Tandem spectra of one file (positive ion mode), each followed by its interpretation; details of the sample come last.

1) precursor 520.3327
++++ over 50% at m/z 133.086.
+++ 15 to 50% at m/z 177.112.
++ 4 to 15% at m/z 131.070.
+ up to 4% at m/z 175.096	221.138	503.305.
[M+NH4]+ of C22H46O12, probably undecaethylene glycol, OCCOCCOCCOCCOCCOCCOCCOCCOCCOCCOCCO. Likely class: Organooxygen compounds. Confidence 0.87. RT = 3.7 min.
Structure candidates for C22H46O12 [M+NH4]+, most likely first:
- undecaethylene glycol, OCCOCCOCCOCCOCCOCCOCCOCCOCCOCCOCCO 87%
- something else 13%
Peaks:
- 177.112 = C8H17O4+ (*CCOCCOCCOCCO)
- 133.086 = C6H13O3+ (*CCOCCOCCO)
- 131.070 = C6H11O3+

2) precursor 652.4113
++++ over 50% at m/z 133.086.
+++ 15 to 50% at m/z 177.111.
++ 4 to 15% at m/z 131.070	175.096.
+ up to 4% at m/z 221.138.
[M+NH4]+ of C28H58O15, probably HO-PEG14-OH, OCCOCCOCCOCCOCCOCCOCCOCCOCCOCCOCCOCCOCCOCCO. Likely class: Organooxygen compounds. Confidence 0.82. RT = 3.7 min.
Structure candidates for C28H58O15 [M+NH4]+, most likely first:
- HO-PEG14-OH, OCCOCCOCCOCCOCCOCCOCCOCCOCCOCCOCCOCCOCCOCCO 82%
- something else 18%
Peaks:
- 177.111 = C8H17O4+ (*CCOCCOCCOCCO)
- 175.096 = C8H15O4+
- 133.086 = C6H13O3+ (*CCOCCOCCO)
- 131.070 = C6H11O3+

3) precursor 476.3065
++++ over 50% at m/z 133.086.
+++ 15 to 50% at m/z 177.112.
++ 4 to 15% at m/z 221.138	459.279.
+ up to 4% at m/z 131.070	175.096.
[M+NH4]+ of C20H42O11, probably decaethylene glycol, OCCOCCOCCOCCOCCOCCOCCOCCOCCOCCO. Likely class: Organooxygen compounds. Confidence 0.87. RT = 3.7 min.
Structure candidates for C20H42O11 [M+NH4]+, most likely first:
- decaethylene glycol, OCCOCCOCCOCCOCCOCCOCCOCCOCCOCCO 87%
- something else 13%
Peaks:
- 459.279 = C20H43O11+ loss of NH3
- 221.138 = C10H21O5+ (*CCOCCOCCOCCOCCO)
- 177.112 = C8H17O4+ (*CCOCCOCCOCCO)
- 133.086 = C6H13O3+ (*CCOCCOCCO)

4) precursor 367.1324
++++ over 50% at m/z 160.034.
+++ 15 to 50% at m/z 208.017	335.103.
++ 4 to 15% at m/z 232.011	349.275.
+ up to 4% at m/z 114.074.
Tentatively COC(=O)C(NC(=O)Cc1ccccc1)C1NC(C(=O)O)C(C)(C)S1 (C17H22N2O5S, [M+H]+). This scan alone may not settle the call. Confidence 0.67. RT = 3.8 min.
Structure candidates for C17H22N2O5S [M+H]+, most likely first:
- COC(=O)C(NC(=O)Cc1ccccc1)C1NC(C(=O)O)C(C)(C)S1 67%
- something else 33%
Peaks:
- 335.103 = C16H19N2O4S+ loss of CH4O

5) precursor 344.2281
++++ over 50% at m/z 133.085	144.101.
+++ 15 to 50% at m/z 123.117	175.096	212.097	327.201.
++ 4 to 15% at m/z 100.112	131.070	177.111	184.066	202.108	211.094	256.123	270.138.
The ion is C14H34NO8+. Likely class: Organooxygen compounds. This scan alone may not settle the call. Confidence 0.92. RT = 3.8 min.
Peaks:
- 327.201 = C14H31O8+ loss of NH3
- 177.111 = C8H17O4+ loss of C6H17NO4
- 175.096 = C8H15O4+ loss of C6H19NO4
- 133.085 = C6H13O3+
- 131.070 = C6H11O3+
- 123.117 = C9H15+

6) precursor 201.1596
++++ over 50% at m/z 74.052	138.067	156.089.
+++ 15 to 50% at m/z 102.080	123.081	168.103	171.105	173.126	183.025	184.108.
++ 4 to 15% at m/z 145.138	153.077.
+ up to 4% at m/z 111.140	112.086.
Ion formula probably C10H21N2O2+. This scan alone may not settle the call. Much of the strong signal is not assigned to this ion. RT = 3.8 min

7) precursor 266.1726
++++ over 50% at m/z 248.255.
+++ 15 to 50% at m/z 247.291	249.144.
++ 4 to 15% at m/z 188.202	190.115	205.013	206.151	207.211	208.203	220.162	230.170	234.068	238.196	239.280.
The ion is C13H25NNaO3+. Another ion of the same compound would help confirm this. RT = 3.9 min

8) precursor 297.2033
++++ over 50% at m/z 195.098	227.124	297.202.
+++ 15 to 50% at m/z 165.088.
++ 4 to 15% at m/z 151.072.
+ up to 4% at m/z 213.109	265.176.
Tentative formulas, best first: C15H30NaO4+ 0.10. RT = 3.9 min

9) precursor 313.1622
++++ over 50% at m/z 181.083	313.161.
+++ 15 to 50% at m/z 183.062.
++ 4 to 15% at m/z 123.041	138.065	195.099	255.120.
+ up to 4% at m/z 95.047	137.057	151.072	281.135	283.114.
C14H26NaO6+; most likely C14H26O6 as [M+Na]+. No structure assigned. Confidence 0.88. RT = 4.0 min.
Peaks:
- 313.161 = precursor
- 255.120 = C11H20NaO5+ loss of C3H6O
- 195.099 = C9H16NaO3+ loss of C5H10O3
- 183.062 = C7H12NaO4+ loss of C7H14O2
- 181.083 = C8H14NaO3+ loss of C6H12O3
- 137.057 = C6H10NaO2+ loss of C8H16O4
- 123.041 = C5H8NaO2+ loss of C9H18O4

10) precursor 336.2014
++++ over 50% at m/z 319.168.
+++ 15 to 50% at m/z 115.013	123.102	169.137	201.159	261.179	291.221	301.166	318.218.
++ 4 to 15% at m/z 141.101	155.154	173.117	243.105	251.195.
Neutral losses: H2O + NH3 to 301.166. By mass alone: 155.154 C9H19N2+. RT = 4.1 min

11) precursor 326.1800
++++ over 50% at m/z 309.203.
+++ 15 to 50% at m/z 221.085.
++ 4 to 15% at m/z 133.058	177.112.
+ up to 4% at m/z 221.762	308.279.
The ion is C13H28NO8+. This scan alone may not settle the call. Much of the strong signal is not assigned to this ion. RT = 4.1 min

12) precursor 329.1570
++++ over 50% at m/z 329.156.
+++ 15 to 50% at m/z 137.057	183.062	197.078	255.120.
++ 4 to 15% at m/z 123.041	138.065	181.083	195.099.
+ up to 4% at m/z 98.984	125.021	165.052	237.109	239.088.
Tentative formulas, best first: C14H26NaO7+ 0.11. RT = 4.1 min

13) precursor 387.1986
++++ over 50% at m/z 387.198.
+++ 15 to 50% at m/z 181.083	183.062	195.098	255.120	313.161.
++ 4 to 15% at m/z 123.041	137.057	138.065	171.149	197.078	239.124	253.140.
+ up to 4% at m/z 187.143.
C17H32NaO8+; most likely C17H32O8 as [M+Na]+. No structure assigned. Confidence 0.86. RT = 4.2 min.
Peaks:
- 387.198 = precursor
- 255.120 = C11H20NaO5+ loss of C6H12O3
- 253.140 = C12H22NaO4+ loss of C5H10O4
- 239.124 = C11H20NaO4+ loss of C6H12O4
- 197.078 = C8H14NaO4+ loss of C9H18O4
- 195.098 = C9H16NaO3+ loss of C8H16O5
- 183.062 = C7H12NaO4+
- 181.083 = C8H14NaO3+
- 137.057 = C6H10NaO2+
- 123.041 = C5H8NaO2+

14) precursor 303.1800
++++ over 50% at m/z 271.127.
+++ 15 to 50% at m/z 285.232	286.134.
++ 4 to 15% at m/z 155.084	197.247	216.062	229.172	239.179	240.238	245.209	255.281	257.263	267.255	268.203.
Ion formula probably C15H27O6+. Another ion of the same compound would help confirm this. Much of the strong signal is not assigned to this ion. RT = 4.2 min

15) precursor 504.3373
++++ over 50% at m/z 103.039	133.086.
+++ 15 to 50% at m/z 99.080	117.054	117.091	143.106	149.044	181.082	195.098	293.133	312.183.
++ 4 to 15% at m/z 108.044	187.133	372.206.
C22H50NO11+; most likely C22H46O11 as [M+NH4]+. No structure assigned. Likely class: Organooxygen compounds. This scan alone may not settle the call. Confidence 0.77. RT = 4.2 min.
Structure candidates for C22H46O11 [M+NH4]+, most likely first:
- OCCOCCOCCOCCOCCCCOCCOCCOCCOCCOCCO 4%
- CCOCCOCCOCCOCCOCCOCCOCCOCCOCCOCCO 4%
- CCCCOC(O)COCCOCCOCCOCCOCCOCCOCCOCCO 3%
- something else 89%
Peaks:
- 187.133 = C10H19O3+
- 149.044 = C5H9O5+
- 143.106 = C8H15O2+
- 133.086 = C6H13O3+
- 117.091 = C6H13O2+
- 117.054 = C5H9O3+
- 103.039 = C4H7O3+
- 99.080 = C6H11O+

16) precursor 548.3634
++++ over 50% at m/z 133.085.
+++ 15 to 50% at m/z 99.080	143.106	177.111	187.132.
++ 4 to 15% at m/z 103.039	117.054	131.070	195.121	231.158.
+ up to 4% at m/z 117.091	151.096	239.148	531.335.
C24H54NO12+; most likely C24H50O12 as [M+NH4]+. No structure assigned. Likely class: Organooxygen compounds. Confidence 0.82. RT = 4.2 min.
Peaks:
- 231.158 = C12H23O4+
- 195.121 = C8H19O5+
- 187.132 = C10H19O3+
- 177.111 = C8H17O4+
- 143.106 = C8H15O2+
- 133.085 = C6H13O3+
- 131.070 = C6H11O3+
- 117.054 = C5H9O3+
- 103.039 = C4H7O3+
- 99.080 = C6H11O+

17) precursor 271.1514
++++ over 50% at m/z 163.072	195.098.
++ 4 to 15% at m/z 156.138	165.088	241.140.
Unassigned. RT = 4.3 min

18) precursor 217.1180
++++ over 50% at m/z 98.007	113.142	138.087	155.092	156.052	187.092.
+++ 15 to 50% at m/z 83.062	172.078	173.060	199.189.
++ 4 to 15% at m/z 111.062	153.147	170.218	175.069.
The ion is C9H17N2O4+. This scan alone may not settle the call. Much of the strong signal is not assigned to this ion. RT = 4.3 min

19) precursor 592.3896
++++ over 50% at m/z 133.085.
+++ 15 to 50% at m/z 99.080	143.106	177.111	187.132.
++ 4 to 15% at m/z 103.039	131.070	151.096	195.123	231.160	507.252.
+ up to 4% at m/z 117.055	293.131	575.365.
Ion formula probably C26H58NO13+. Confidence 0.62. RT = 4.3 min.
Structure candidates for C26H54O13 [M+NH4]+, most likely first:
- OCCOCCOCCOCCOCCOCCCCOCCOCCOCCOCCOCCOCCO 15%
- something else 85%
Peaks:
- 231.160 = C12H23O4+
- 195.123 = C8H19O5+
- 187.132 = C10H19O3+
- 177.111 = C8H17O4+
- 151.096 = C6H15O4+
- 143.106 = C8H15O2+
- 133.085 = C6H13O3+
- 131.070 = C6H11O3+
- 103.039 = C4H7O3+
- 99.080 = C6H11O+

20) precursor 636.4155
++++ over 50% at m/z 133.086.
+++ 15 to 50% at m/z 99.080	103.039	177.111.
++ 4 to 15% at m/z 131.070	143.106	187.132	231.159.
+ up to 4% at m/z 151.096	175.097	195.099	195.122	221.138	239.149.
Ion formula probably C28H62NO14+. Confidence 0.64. RT = 4.4 min.
Structure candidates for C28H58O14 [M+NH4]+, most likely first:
- OCCOCCOCCOCCOCCOCCOCCCCOCCOCCOCCOCCOCCOCCO (in silico) 8%
- OCCOCCOCCOCCOCCOCCCCOCCOCCOCCOCCOCCOCCOCCO (in silico) 3%
- something else 89%
Peaks:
- 231.159 = C12H23O4+
- 187.132 = C10H19O3+
- 177.111 = C8H17O4+
- 143.106 = C8H15O2+
- 133.086 = C6H13O3+
- 131.070 = C6H11O3+
- 103.039 = C4H7O3+
- 99.080 = C6H11O+

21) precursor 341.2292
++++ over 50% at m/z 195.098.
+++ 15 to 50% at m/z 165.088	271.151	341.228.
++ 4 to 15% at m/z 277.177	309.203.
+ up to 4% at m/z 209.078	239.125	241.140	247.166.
Tentative formulas, best first: C17H34NaO5+ 0.12. RT = 4.4 min

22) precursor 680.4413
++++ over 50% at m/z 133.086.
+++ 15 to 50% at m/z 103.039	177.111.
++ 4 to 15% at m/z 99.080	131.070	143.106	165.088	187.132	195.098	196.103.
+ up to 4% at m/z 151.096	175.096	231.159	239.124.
Ion formula probably C30H66NO15+. Confidence 0.65. RT = 4.4 min.
Structure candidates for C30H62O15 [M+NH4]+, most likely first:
- OCCOCCOCCOCCOCCOCCOCCCCOCCOCCOCCOCCOCCOCCOCCO 30%
- something else 70%
Peaks:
- 187.132 = C10H19O3+
- 177.111 = C8H17O4+
- 143.106 = C8H15O2+
- 133.086 = C6H13O3+
- 131.070 = C6H11O3+
- 103.039 = C4H7O3+
- 99.080 = C6H11O+

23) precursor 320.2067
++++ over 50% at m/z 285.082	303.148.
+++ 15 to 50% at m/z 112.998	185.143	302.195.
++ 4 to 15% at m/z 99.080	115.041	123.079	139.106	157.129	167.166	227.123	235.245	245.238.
The ion is C15H30NO6+. This scan alone may not settle the call. Much of the strong signal is not assigned to this ion. RT = 4.5 min

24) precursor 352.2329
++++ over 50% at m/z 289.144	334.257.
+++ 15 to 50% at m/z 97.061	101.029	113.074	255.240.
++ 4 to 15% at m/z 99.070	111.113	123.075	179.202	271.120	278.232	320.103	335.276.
The ion is C16H34NO7+. This scan alone may not settle the call. Much of the strong signal is not assigned to this ion. RT = 4.6 min

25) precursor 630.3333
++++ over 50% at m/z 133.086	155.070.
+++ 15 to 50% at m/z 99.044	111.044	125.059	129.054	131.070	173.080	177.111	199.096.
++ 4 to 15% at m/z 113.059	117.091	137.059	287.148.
Tentative formulas, best first: C27H52NO15+ 0.29. RT = 4.6 min

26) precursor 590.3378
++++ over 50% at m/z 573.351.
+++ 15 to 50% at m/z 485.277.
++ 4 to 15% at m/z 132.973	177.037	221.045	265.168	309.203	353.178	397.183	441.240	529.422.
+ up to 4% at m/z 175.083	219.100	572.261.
The ion is C25H52NO14+. This scan alone may not settle the call. Much of the strong signal is not assigned to this ion. RT = 4.7 min

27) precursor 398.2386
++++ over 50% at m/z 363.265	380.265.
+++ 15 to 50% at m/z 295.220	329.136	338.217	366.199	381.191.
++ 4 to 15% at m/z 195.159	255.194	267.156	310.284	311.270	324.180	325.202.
Ion formula probably C17H36NO9+. Another ion of the same compound would help confirm this. Much of the strong signal is not assigned to this ion. RT = 4.7 min

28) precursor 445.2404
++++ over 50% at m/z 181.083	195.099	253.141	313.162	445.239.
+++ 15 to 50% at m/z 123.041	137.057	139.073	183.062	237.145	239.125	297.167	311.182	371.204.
Ion formula probably C20H38NaO9+. Confidence 0.69. RT = 4.7 min.
Peaks:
- 445.239 = precursor
- 313.162 = C14H26NaO6+ loss of C6H12O3
- 297.167 = C14H26NaO5+ loss of C6H12O4
- 253.141 = C12H22NaO4+ loss of C8H16O5
- 239.125 = C11H20NaO4+
- 237.145 = C12H22NaO3+
- 195.099 = C9H16NaO3+
- 183.062 = C7H12NaO4+
- 181.083 = C8H14NaO3+
- 139.073 = C6H12NaO2+
- 137.057 = C6H10NaO2+
- 123.041 = C5H8NaO2+

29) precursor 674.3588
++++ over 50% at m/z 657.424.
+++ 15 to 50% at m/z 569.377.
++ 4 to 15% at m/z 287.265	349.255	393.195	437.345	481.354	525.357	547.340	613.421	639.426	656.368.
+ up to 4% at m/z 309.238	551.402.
The ion is C29H56NO16+. This scan alone may not settle the call. Much of the strong signal is not assigned to this ion. RT = 4.8 min

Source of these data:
Source: Homo sapiens
Mass spectrometer: LTQ Orbitrap Velos
Preparation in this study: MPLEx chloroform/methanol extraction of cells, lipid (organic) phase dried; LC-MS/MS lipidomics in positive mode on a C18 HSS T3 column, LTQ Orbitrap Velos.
Time: 12 h
Material: primary lung fibroblasts
Method: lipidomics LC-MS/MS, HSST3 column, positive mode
Treatment: mock infection (control)
Study: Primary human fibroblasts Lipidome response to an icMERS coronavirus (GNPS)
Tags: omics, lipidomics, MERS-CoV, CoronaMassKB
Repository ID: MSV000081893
